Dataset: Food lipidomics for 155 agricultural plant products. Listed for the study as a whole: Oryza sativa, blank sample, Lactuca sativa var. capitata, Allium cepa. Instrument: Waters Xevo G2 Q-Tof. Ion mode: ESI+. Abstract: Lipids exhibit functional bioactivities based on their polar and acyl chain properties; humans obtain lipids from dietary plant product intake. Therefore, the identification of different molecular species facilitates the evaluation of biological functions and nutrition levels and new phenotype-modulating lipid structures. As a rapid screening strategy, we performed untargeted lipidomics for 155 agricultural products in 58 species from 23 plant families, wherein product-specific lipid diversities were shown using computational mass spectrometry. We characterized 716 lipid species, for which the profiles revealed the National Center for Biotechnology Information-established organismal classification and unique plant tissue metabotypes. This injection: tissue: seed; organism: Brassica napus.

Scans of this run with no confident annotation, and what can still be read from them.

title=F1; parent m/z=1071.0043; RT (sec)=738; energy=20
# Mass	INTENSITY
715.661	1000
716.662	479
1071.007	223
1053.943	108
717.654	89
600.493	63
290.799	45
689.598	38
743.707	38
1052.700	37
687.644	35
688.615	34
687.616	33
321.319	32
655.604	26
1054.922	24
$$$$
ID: Likely formula C69H128O6 ([M+NH4]+, ion C69H132NO6+). Class: Glycerolipids. A better scan would help confirm this.

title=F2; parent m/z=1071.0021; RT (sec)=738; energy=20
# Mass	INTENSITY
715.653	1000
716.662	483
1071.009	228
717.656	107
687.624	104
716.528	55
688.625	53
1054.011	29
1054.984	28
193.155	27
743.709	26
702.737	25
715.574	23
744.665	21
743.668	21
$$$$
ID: The ion is C69H132NO6+. A better scan would help confirm this.

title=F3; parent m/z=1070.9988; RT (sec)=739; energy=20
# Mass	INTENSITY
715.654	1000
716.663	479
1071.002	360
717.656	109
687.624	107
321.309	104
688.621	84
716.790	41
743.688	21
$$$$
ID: The ion is C69H132NO6+. A better scan would help confirm this.

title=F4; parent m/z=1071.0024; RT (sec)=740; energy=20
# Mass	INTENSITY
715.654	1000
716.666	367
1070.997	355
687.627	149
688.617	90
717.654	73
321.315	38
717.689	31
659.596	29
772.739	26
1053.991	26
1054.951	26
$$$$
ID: The ion is C69H132NO6+. A better scan would help confirm this.

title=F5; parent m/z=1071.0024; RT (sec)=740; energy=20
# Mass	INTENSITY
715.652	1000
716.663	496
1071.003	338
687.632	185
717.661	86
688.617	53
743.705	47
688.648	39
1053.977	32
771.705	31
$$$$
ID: The ion is C69H132NO6+. A better scan would help confirm this.

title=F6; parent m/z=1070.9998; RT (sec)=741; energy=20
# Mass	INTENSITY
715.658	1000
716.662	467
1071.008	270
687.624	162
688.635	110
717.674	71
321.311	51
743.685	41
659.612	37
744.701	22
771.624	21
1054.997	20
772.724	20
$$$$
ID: Likely formula C69H128O6 ([M+NH4]+, ion C69H132NO6+). Class: Glycerolipids. A better scan would help confirm this.

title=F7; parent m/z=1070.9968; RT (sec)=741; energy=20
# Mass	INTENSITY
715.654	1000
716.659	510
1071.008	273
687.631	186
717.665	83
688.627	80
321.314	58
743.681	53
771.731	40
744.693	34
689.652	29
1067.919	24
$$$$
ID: Peaks explained: 716.659 C46H86NO4+, 688.627 C44H82NO4+, 687.631 C45H83O4+, 321.314 C22H41O+. The ion is C69H132NO6+.

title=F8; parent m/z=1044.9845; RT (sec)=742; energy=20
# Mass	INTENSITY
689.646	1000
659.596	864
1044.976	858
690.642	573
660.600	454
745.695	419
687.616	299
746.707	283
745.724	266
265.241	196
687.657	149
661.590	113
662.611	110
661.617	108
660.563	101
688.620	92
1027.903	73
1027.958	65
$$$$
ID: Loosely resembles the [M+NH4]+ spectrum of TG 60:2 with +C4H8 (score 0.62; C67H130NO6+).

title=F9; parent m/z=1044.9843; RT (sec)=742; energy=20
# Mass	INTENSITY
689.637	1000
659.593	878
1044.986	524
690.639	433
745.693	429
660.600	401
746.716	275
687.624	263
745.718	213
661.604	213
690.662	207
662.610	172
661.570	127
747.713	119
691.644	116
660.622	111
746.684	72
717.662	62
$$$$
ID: The ion is C67H130NO6+. Class: Glycerolipids. A better scan would help confirm this.

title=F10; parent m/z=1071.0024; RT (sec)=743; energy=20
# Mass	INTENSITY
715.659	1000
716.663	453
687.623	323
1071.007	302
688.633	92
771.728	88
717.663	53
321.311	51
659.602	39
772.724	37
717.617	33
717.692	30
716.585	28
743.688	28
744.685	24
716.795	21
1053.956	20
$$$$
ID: Likely formula C69H128O6 ([M+NH4]+, ion C69H132NO6+). Class: Glycerolipids. A better scan would help confirm this.

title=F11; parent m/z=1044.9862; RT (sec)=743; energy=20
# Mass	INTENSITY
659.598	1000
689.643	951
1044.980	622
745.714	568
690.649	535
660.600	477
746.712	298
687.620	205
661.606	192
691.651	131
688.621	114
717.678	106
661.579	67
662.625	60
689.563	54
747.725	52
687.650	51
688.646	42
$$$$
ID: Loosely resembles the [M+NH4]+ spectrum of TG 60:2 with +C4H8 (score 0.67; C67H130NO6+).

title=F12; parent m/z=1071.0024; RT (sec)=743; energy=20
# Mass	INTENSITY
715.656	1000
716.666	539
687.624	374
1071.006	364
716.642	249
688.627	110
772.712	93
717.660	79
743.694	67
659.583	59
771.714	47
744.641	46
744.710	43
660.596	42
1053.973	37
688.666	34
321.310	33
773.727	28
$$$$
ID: Fragment formulas: 744.710 C45H94NO6+, 743.694 C49H91O4+, 715.656 C47H87O4+. Tentative composition C69H132NO6+.

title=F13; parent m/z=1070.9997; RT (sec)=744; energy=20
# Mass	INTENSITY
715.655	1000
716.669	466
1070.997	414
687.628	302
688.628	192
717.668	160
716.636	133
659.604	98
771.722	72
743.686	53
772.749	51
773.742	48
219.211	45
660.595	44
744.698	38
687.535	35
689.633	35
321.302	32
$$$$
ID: Fragment formulas: 773.742 C51H97O4+, 771.722 C51H95O4+, 688.628 C44H82NO4+, 687.628 C45H83O4+. The ion is C69H132NO6+.

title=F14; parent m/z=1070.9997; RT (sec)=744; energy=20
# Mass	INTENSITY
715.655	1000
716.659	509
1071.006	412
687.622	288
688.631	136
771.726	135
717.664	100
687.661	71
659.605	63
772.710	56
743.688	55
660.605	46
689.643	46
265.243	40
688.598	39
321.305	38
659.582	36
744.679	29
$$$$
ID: The ion is C69H132NO6+. A better scan would help confirm this.

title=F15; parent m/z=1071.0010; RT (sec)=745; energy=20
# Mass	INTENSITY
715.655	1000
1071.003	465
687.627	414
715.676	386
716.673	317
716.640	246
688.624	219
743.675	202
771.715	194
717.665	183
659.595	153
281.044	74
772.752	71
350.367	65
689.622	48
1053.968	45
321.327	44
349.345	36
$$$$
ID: Fragment formulas: 716.673 C43H90NO6+, 687.627 C45H83O4+. The ion is C69H132NO6+.

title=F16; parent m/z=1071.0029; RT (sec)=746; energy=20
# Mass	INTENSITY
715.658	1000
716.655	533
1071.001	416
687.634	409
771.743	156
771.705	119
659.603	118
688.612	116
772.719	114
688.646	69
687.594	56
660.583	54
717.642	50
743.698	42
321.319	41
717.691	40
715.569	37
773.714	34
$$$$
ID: Tentative composition C69H132NO6+. A better scan would help confirm this.

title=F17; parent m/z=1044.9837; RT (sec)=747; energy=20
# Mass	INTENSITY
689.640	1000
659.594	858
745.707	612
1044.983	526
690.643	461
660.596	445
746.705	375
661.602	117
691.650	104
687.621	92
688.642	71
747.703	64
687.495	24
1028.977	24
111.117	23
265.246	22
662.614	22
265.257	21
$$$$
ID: Assigned ions: 746.705 C48H92NO4+, 745.707 C49H93O4+, 688.642 C41H86NO6+, 660.596 C42H78NO4+, 659.594 C43H79O4+. The ion is C67H130NO6+. Class: Glycerolipids.

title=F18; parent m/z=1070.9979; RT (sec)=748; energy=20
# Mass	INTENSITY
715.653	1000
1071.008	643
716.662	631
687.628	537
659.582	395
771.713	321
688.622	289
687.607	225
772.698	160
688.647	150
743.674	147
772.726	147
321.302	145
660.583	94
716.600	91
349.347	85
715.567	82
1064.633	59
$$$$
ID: Fragment formulas: 688.647 C41H86NO6+, 688.622 C44H82NO4+, 687.628 C45H83O4+, 349.347 C24H45O+. Tentative composition C69H132NO6+. Class: Glycerolipids.

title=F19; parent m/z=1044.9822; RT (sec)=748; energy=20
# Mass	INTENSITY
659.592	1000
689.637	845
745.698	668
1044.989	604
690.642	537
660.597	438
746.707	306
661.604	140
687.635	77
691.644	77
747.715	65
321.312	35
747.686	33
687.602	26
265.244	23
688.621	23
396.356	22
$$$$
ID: The ion is C67H130NO6+. A better scan would help confirm this.

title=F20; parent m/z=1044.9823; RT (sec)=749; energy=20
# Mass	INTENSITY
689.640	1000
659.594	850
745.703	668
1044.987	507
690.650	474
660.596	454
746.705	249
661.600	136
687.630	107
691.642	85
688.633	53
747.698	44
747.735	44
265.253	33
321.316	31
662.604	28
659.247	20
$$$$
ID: Main product ions: 745.703 C49H93O4+, 687.630 C45H83O4+, 660.596 C42H78NO4+, 659.594 C43H79O4+. The ion is C67H130NO6+. Class: Glycerolipids.

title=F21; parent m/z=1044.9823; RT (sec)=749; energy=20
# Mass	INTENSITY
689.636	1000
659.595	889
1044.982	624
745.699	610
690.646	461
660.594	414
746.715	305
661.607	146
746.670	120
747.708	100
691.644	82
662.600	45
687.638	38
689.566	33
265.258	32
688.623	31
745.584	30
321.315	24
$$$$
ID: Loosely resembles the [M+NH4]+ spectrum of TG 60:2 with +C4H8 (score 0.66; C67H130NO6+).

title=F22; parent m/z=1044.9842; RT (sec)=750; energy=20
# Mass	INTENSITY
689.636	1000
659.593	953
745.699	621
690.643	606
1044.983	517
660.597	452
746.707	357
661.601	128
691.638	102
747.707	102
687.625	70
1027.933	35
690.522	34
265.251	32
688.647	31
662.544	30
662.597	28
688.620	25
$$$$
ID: The ion is C67H130NO6+. Class: Glycerolipids. A better scan would help confirm this.

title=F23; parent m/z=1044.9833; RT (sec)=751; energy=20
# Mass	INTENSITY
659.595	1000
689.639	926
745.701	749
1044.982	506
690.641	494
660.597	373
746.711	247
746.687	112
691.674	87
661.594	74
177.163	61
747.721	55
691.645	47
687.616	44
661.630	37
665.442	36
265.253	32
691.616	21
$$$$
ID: The ion is C67H130NO6+. A better scan would help confirm this.

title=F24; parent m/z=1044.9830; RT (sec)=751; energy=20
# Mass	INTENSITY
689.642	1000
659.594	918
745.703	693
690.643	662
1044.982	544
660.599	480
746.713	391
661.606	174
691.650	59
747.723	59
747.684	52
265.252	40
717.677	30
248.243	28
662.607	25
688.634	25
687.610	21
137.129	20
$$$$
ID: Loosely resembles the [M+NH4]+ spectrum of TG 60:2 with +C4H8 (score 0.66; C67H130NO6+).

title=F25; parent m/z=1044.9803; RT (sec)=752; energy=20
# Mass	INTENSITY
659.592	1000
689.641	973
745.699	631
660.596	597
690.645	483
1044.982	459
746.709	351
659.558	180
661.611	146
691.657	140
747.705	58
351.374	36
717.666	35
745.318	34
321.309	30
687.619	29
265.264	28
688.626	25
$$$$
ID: The ion is C67H130NO6+. Class: Glycerolipids. A better scan would help confirm this.
